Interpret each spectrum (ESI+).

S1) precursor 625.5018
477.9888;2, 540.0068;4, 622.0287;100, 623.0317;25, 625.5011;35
Ion formula C35H70NaO7+; adduct and structure open. This ion alone may not settle the call. Some main peaks are unassigned, so the spectrum may be mixed. Elutes at 6.9 min.

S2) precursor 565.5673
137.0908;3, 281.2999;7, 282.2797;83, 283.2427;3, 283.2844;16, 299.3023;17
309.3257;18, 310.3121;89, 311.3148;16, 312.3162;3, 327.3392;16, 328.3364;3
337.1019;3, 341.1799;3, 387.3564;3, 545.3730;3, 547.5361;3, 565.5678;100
[M+H]+ of C36H72N2O2; probably N-[2-(hexadecanoylamino)ethyl]octadecanamide, CCCCCCCCCCCCCCCCCC(=O)NCCNC(=O)CCCCCCCCCCCCCCC or a near isomer. Estimated probability 0.72. Elutes at 7.4 min.
Peak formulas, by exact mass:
- 282.2797 C18H36NO+
- 299.3023 C18H39N2O+
- 309.3257 C20H41N2+
- 310.3121 C20H40NO+
- 565.5678 C36H73N2O2+ (precursor)
Candidates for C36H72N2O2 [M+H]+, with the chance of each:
- 72% N-[2-(hexadecanoylamino)ethyl]octadecanamide, CCCCCCCCCCCCCCCCCC(=O)NCCNC(=O)CCCCCCCCCCCCCCC
- 28% other

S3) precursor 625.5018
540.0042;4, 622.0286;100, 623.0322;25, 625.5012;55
Ion formula C35H70NaO7+; adduct and structure open. This ion alone may not settle the call. Some main peaks are unassigned, so the spectrum may be mixed. Elutes at 6.9 min.

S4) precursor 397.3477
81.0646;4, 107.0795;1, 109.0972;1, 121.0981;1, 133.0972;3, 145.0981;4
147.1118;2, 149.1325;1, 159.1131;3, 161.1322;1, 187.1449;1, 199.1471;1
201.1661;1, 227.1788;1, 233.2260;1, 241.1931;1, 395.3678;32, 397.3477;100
Best ion formula, uncertain: C28H45O+. This scan alone may not settle the call. Elutes at 6.9 min.

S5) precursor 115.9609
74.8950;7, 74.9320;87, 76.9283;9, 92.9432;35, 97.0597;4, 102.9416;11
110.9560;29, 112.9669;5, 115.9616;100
Reads as inorganic or metal-containing ion. Estimated probability 0.80. Elutes at 7.5 min.

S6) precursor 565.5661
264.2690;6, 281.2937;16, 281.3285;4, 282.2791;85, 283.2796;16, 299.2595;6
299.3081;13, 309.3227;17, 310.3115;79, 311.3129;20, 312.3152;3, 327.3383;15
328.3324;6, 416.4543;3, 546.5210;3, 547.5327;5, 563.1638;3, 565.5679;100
[M+H]+ of C36H72N2O2; probably N-[2-(hexadecanoylamino)ethyl]octadecanamide, CCCCCCCCCCCCCCCCCC(=O)NCCNC(=O)CCCCCCCCCCCCCCC or a near isomer. Estimated probability 0.72. Elutes at 7.4 min.
Peak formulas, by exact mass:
- 264.2690 C18H34N+
- 281.2937 C18H37N2+
- 282.2791 C18H36NO+
- 309.3227 C20H41N2+
- 310.3115 C20H40NO+
- 327.3383 C20H43N2O+
- 565.5679 C36H73N2O2+ (precursor)
Candidates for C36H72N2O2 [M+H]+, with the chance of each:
- 72% N-[2-(hexadecanoylamino)ethyl]octadecanamide, CCCCCCCCCCCCCCCCCC(=O)NCCNC(=O)CCCCCCCCCCCCCCC
- 28% other

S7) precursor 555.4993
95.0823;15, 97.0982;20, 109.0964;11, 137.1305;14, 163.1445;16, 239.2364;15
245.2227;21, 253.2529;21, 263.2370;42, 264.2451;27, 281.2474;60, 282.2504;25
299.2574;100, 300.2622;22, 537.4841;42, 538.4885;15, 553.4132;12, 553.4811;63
Best ion formula, uncertain: C34H67O5+. Estimated probability 0.82. Elutes at 6.9 min.
Peak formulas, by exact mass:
- 137.1305 C10H17+
- 239.2364 C16H31O+
- 245.2227 C18H29+
- 253.2529 C17H33O+
- 263.2370 C18H31O+
- 281.2474 C18H33O2+
- 299.2574 C18H35O3+
- 537.4841 C34H65O4+

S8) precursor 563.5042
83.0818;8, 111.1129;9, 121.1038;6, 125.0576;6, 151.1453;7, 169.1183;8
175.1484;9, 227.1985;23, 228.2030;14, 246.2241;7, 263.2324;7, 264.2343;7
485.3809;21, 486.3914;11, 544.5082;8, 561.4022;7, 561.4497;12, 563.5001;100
Best ion formula, uncertain: C36H67O4+. This scan alone may not settle the call. Elutes at 6.9 min.

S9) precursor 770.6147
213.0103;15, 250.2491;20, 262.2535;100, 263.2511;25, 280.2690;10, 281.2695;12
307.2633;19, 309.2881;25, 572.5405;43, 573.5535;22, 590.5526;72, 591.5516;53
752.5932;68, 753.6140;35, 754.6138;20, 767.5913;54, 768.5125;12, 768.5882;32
Likely the lipid HexCer 38:2;O3 (C44H83NO9, [M+H]+). Estimated probability 0.75. Elutes at 7.0 min.
Peak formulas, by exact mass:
- 250.2491 C17H32N+
- 262.2535 C18H32N+
- 307.2633 C20H35O2+
- 572.5405 C38H70NO2+
- 573.5535 C39H73O2+
- 590.5526 C38H72NO3+
- 591.5516 C42H71O+
- 752.5932 C44H82NO8+

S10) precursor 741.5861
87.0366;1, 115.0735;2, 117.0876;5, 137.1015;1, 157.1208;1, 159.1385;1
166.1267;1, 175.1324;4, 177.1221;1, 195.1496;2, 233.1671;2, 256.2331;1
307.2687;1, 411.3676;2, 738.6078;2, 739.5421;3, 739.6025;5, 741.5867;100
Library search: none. No formula scored well. Elutes at 7.3 min.

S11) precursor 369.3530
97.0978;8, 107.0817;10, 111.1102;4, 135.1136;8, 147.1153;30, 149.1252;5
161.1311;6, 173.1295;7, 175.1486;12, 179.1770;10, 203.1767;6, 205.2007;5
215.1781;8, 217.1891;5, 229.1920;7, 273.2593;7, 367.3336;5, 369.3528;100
Best ion formula, uncertain: C27H45+. Estimated probability 0.59. Elutes at 7.0 min.
Peak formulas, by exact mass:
- 147.1153 C11H15+
- 161.1311 C12H17+
- 175.1486 C13H19+
- 179.1770 C13H23+
- 203.1767 C15H23+
- 215.1781 C16H23+
- 229.1920 C17H25+
- 273.2593 C20H33+
- 369.3528 C27H45+ (precursor)

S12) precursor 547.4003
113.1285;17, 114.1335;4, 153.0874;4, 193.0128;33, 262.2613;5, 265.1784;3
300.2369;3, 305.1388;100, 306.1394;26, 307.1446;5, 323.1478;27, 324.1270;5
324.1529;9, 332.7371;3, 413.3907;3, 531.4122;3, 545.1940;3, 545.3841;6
Ion C33H55O6+, likely [M+H]+ of C33H54O6; structure open. Likely class: Benzene and substituted derivatives. Estimated probability 0.94. Elutes at 7.2 min.
Peak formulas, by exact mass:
- 193.0128 C9H5O5+
- 305.1388 C17H21O5+
- 323.1478 C17H23O6+
Candidates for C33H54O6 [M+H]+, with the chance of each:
- 30% Tris(2-ethylhexyl)trimellitate, CCCCC(CC)COC(=O)c1ccc(C(=O)OCC(CC)CCCC)c(C(=O)OCC(CC)CCCC)c1
- 14% trioctyl benzene-1,2,4-tricarboxylate, CCCCCCCCOC(=O)c1ccc(C(=O)OCCCCCCCC)c(C(=O)OCCCCCCCC)c1
- 9% tris(6-methylheptyl) benzene-1,2,4-tricarboxylate, CC(C)CCCCCOC(=O)c1ccc(C(=O)OCCCCCC(C)C)c(C(=O)OCCCCCC(C)C)c1
- 4% trioctan-2-yl benzene-1,2,4-tricarboxylate, CCCCCCC(C)OC(=O)c1ccc(C(=O)OC(C)CCCCCC)c(C(=O)OC(C)CCCCCC)c1
- 43% other

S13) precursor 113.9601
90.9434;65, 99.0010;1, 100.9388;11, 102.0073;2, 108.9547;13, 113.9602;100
Reads as inorganic or metal-containing ion. Estimated probability 0.80. Elutes at 7.5 min.

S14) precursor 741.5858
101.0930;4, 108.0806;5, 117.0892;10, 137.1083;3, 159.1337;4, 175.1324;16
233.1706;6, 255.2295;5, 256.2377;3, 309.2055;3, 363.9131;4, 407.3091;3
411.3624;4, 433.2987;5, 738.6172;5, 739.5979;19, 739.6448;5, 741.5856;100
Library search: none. No formula scored well. Fragments with one fitting formula: 137.1083 C8H13N2+, 108.0806 C7H10N+. Elutes at 7.3 min.

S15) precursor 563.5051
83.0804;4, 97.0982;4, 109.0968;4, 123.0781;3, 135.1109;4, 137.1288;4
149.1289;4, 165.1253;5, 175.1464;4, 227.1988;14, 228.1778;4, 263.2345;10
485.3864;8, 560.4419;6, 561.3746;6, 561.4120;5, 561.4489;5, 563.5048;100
Best ion formula, uncertain: C36H67O4+. This scan alone may not settle the call. Elutes at 6.9 min.

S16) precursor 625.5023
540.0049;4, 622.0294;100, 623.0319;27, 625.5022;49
Ion formula C35H70NaO7+; adduct and structure open. This ion alone may not settle the call. Some main peaks are unassigned, so the spectrum may be mixed. Elutes at 6.9 min.

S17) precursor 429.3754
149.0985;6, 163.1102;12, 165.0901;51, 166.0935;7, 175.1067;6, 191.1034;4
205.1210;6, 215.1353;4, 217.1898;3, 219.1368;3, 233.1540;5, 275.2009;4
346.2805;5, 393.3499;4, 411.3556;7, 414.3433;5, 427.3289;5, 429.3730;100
Best ion formula, uncertain: C29H49O2+. Estimated probability 0.63. Elutes at 7.0 min.
Peak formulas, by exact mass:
- 163.1102 C11H15O+
- 165.0901 C10H13O2+
- 205.1210 C13H17O2+
- 219.1368 C14H19O2+
- 233.1540 C15H21O2+
- 275.2009 C18H27O2+
- 393.3499 C29H45+
- 429.3730 C29H49O2+ (precursor)

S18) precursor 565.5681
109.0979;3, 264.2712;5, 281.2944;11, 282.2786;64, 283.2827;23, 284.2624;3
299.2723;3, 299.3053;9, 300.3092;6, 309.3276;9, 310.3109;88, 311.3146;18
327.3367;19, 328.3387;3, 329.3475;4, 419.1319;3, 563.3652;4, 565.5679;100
[M+H]+ of C36H72N2O2; probably N-[2-(hexadecanoylamino)ethyl]octadecanamide, CCCCCCCCCCCCCCCCCC(=O)NCCNC(=O)CCCCCCCCCCCCCCC or a near isomer. Estimated probability 0.71. Elutes at 7.4 min.
Peak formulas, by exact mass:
- 281.2944 C18H37N2+
- 282.2786 C18H36NO+
- 299.3053 C18H39N2O+
- 309.3276 C20H41N2+
- 310.3109 C20H40NO+
- 327.3367 C20H43N2O+
- 565.5679 C36H73N2O2+ (precursor)
Candidates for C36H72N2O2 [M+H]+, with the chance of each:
- 71% N-[2-(hexadecanoylamino)ethyl]octadecanamide, CCCCCCCCCCCCCCCCCC(=O)NCCNC(=O)CCCCCCCCCCCCCCC
- 29% other

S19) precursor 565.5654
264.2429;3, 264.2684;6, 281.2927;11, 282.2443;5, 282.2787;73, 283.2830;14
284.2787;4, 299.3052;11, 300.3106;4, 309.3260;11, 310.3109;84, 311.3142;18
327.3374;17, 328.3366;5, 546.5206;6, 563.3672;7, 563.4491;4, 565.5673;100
[M+H]+ of C36H72N2O2; probably N-[2-(hexadecanoylamino)ethyl]octadecanamide, CCCCCCCCCCCCCCCCCC(=O)NCCNC(=O)CCCCCCCCCCCCCCC or a near isomer. Estimated probability 0.71. Elutes at 7.4 min.
Peak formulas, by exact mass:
- 264.2684 C18H34N+
- 281.2927 C18H37N2+
- 282.2443 C17H32NO2+
- 282.2787 C18H36NO+
- 299.3052 C18H39N2O+
- 309.3260 C20H41N2+
- 310.3109 C20H40NO+
- 327.3374 C20H43N2O+
- 565.5673 C36H73N2O2+ (precursor)
Candidates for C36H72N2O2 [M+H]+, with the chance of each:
- 71% N-[2-(hexadecanoylamino)ethyl]octadecanamide, CCCCCCCCCCCCCCCCCC(=O)NCCNC(=O)CCCCCCCCCCCCCCC
- 29% other

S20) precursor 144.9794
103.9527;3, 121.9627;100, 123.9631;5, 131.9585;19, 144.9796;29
Reads as inorganic or metal-containing ion. This scan alone may not settle the call. Estimated probability 0.58. Elutes at 7.4 min.

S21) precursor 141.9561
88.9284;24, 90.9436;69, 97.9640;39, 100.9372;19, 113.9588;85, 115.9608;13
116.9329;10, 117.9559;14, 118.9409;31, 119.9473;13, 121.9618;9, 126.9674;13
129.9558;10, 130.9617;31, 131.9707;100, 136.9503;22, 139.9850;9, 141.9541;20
Reads as inorganic or metal-containing ion. Estimated probability 0.80. Elutes at 7.5 min.

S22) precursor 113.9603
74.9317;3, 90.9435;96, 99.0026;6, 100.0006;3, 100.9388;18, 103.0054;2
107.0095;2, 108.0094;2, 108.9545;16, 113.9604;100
Reads as inorganic or metal-containing ion. Estimated probability 0.80. Elutes at 7.5 min.

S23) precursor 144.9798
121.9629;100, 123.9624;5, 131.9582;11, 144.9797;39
Reads as inorganic or metal-containing ion. This scan alone may not settle the call. Estimated probability 0.75. Elutes at 7.5 min.

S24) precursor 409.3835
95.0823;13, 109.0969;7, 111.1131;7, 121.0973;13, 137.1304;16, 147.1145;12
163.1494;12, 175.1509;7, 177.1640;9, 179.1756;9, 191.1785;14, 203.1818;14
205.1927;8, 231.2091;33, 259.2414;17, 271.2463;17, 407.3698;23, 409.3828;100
Best ion formula, uncertain: C30H49+. Elutes at 7.3 min.

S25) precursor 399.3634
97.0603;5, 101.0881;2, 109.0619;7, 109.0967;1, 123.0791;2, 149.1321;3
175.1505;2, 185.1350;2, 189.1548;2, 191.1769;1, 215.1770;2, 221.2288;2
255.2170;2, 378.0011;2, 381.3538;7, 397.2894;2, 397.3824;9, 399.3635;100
Best ion formula, uncertain: C28H47O+. This scan alone may not settle the call. Elutes at 7.0 min.

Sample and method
Sample origin: Homo sapiens
Mass spectrometer: maXis
Study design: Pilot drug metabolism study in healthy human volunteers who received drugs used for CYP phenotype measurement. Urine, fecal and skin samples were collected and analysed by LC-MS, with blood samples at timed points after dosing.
Clinical group: healthy
Material: skin
Dataset: DrugMetabolism
